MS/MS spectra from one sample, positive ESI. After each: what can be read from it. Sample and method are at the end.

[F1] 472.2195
strong (>30%): 107.0493 [C7H7O+] 171.0806 [C12H11O+] 173.0960 [C12H13O+] 197.0964 [C14H13O+] 211.1122 [C15H15O+] 215.1069 [C14H15O2+] 247.0888 257.1175 [C16H17O3+] 285.1123 299.1280 303.1230 313.1086 317.1388 331.1178 345.1336 [C19H21O6+] 363.1444 [C19H23O7+] 373.1280 [C20H21O7+ (C2H13NO3 lost)] 377.1598 [C20H25O7+ (C2H9NO3 lost)] 391.1386 [C20H23O8+ (C2H11NO2 lost)] 405.1545 [C21H25O8+ (CH9NO2 lost)] 423.1664 [C21H27O9+ (CH7NO lost)] 437.1778
Assignment: Ion C22H34NO10+, likely [M+NH4]+ of C22H30O10; structure open. This scan alone may not settle the call. (p = 0.87). Retention time: 453 s.

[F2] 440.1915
strong (>30%): 257.1172 [C16H17O3+] 267.1379 [C18H19O2+] 285.1123 285.1485 [C18H21O3+] 299.1277 [C18H19O4+] 313.1069 [C18H17O5+] 313.1436 [C19H21O4+] 317.1382 [C18H21O5+] 327.1595 [C20H23O4+] 331.1174 [C18H19O6+] 331.1545 [C19H23O5+] 345.1328 [C19H21O6+ (C2H9NO3 lost)] 345.1702 [C20H25O5+ (CH5NO4 lost)] 359.1492 [C20H23O6+ (CH7NO3 lost)] 363.1436 [C19H23O7+ (C2H7NO2 lost)] 373.1270 373.1653 391.1377 391.1766 405.1916 423.1623 423.2026
Assignment: Ion C21H30NO9+, likely [M+NH4]+ of C21H26O9; structure open. (p = 0.97). Retention time: 453 s.

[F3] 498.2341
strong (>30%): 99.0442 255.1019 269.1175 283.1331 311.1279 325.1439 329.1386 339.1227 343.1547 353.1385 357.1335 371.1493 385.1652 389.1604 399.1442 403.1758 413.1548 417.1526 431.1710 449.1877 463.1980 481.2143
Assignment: Ion C24H36NO10+, likely [M+NH4]+ of C24H32O10; structure open. Retention time: 452 s.

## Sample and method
Source given for the study: Ocean Environmental Samples
Acquired on: Q Exactive
Method: Q Exactive
Setting: ocean, CCE P2107 cruise
Data set: 220420 CCEP2107JA EnvMetabOrbi
